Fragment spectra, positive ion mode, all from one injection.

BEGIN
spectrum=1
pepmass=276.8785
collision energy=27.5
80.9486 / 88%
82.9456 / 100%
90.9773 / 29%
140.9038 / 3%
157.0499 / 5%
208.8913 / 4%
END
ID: Likely inorganic or metal-containing ion. Eluted at 51 s.

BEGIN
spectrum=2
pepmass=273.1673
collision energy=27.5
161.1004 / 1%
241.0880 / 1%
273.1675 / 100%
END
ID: The ion is C12H26NaO5+. This ion alone may not settle the call. Eluted at 51 s.

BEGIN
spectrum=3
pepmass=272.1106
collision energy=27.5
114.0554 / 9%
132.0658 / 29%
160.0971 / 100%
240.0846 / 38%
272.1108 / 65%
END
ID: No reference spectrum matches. Formula candidates: C10H19NNaO6+ (86% of fragment height). Precursor loses CH4O to 240.0846. Small ions: 160.0971 C7H14NO3+, 132.0658 C5H10NO3+, 114.0554 C5H8NO2+. Eluted at 51 s.

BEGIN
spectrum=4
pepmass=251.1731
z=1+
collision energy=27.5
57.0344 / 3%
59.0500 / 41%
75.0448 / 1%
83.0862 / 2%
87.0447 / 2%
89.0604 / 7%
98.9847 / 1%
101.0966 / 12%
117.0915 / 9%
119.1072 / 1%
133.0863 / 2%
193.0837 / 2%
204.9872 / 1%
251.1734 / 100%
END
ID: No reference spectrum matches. No formula scored well. Small ions: 117.0915 C6H13O2+, 101.0966 C6H13O+, 89.0604 C4H9O2+. Possible markers: 89.0604 (polyethylene glycol unit). Eluted at 51 s.

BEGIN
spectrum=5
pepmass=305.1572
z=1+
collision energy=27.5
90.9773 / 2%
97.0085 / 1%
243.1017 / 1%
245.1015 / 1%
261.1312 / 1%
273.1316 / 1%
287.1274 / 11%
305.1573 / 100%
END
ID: The ion is C12H26NaO7+. A better scan would help confirm this. Eluted at 51 s.

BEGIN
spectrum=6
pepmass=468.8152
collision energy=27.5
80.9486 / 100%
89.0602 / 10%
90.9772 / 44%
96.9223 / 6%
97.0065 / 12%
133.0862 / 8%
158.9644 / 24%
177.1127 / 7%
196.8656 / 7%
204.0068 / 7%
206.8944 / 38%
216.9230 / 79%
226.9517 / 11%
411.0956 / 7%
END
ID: Likely inorganic or metal-containing ion. Eluted at 51 s.

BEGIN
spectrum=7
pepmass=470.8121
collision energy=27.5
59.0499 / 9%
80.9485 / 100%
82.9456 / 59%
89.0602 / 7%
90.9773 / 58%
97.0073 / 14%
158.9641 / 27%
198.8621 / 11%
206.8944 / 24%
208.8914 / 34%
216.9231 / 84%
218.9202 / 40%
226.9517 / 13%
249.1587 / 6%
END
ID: Likely inorganic or metal-containing ion. Eluted at 51 s.

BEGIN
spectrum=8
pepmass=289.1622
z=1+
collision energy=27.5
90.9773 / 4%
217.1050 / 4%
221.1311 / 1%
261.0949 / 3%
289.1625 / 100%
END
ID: Tentative composition C12H26NaO6+. The spectrum may be mixed. Eluted at 52 s.

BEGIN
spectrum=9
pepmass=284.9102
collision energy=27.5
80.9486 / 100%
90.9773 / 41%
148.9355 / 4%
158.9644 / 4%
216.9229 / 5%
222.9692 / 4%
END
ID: Likely inorganic or metal-containing ion. The spectrum may be mixed. Eluted at 52 s.

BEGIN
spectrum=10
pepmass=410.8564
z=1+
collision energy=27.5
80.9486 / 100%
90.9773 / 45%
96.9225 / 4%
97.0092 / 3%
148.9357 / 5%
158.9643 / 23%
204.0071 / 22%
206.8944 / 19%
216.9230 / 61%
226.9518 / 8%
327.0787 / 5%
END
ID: Likely inorganic or metal-containing ion. Eluted at 52 s.

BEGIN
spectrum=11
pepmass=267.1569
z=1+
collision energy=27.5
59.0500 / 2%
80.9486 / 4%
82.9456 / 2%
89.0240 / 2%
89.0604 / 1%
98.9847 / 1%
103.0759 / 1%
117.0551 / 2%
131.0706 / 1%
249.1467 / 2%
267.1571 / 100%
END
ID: Tentative composition C13H24NaO4+. Likely class: Fatty Acyls. Eluted at 53 s.
Peaks: 59.0500 = C3H7O+; 89.0240 = C3H5O3+ (loss of C10H19NaO); 89.0604 = C4H9O2+ (loss of C9H15NaO2); 103.0759 = C5H11O2+ (loss of C8H13NaO2); 117.0551 = C5H9O3+ (loss of C8H15NaO); 131.0706 = C6H11O3+ (loss of C7H13NaO); 249.1467 = C13H22NaO3+ (loss of H2O); 267.1571 = C13H24NaO4+ precursor

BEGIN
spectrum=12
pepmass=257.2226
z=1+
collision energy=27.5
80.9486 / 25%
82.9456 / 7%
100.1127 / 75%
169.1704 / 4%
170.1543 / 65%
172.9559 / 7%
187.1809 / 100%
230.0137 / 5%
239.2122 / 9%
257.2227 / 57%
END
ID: Likely formula C14H28N2O2 ([M+H]+, ion C14H29N2O2+). The spectrum may be mixed. Eluted at 53 s.
Peaks: 100.1127 = C6H14N+ (loss of C8H15NO2); 170.1543 = C10H20NO+ (loss of C4H9NO); 187.1809 = C10H23N2O+ (loss of C4H6O); 239.2122 = C14H27N2O+ (loss of H2O); 257.2227 = C14H29N2O2+ precursor
Structure candidates for C14H28N2O2 [M+H]+, most likely first: N-[6-(butanoylamino)hexyl]butanamide, CCCC(=O)NCCCCCCNC(=O)CCC: 0.30; something else: 0.70

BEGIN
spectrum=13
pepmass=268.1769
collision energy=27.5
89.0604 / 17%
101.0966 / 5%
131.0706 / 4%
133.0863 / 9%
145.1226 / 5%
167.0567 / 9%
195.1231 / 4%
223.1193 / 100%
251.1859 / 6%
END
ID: Tentative composition C11H26NO6+. A better scan would help confirm this. Eluted at 53 s.

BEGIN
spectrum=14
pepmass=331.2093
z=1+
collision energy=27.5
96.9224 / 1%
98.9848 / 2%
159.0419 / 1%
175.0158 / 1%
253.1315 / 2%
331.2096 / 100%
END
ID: Tentative composition C15H32NaO6+. This ion alone may not settle the call. Eluted at 53 s.

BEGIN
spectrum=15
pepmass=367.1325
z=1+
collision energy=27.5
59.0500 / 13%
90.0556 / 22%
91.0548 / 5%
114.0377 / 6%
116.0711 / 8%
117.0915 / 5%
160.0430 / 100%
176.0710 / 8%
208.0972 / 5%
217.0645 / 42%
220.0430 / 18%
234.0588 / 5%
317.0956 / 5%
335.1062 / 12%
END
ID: Likely COC(=O)C(NC(=O)Cc1ccccc1)C1NC(C(=O)O)C(C)(C)S1 (C17H22N2O5S, [M+H]+). Likely class: Carboxylic acids and derivatives. Eluted at 53 s.
Peaks: 59.0500 = C3H7O+; 90.0556 = C3H8NO2+; 91.0548 = C7H7+ benzyl/tropylium; 114.0377 = C5H8NS+; 116.0711 = C5H10NO2+; 117.0915 = C6H13O2+; 160.0430 = C6H10NO2S+ (piece *C1NC(C(=O)O)C(C)(C)S1); 176.0710 = C10H10NO2+ (loss of C7H13NO3S); 208.0972 = C11H14NO3+ (piece *C(NC(=O)Cc1ccccc1)C(=O)OC); 220.0430 = C11H10NO2S+ (loss of C6H13NO3); 234.0588 = C12H12NO2S+ (loss of C5H11NO3); 317.0956 = C16H17N2O3S+ (loss of CH6O2); 335.1062 = C16H19N2O4S+ (loss of CH4O)
Structure candidates for C17H22N2O5S [M+H]+, most likely first: COC(=O)C(NC(=O)Cc1ccccc1)C1NC(C(=O)O)C(C)(C)S1: 0.71; something else: 0.29

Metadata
Species: Homo sapiens
Instrument: Thermo Q Exactive Orbitrap
Preparation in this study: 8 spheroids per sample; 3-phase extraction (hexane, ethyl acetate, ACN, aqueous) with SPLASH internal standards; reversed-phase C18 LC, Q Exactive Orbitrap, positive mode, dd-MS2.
Sample: method: ACN phase; reversed phase C18; positive mode; treatment: adipogenic differentiation cocktail; material: Adipocyte spheroids; strain: TERT-hWA; extract: ACN phase; time: day 12
Data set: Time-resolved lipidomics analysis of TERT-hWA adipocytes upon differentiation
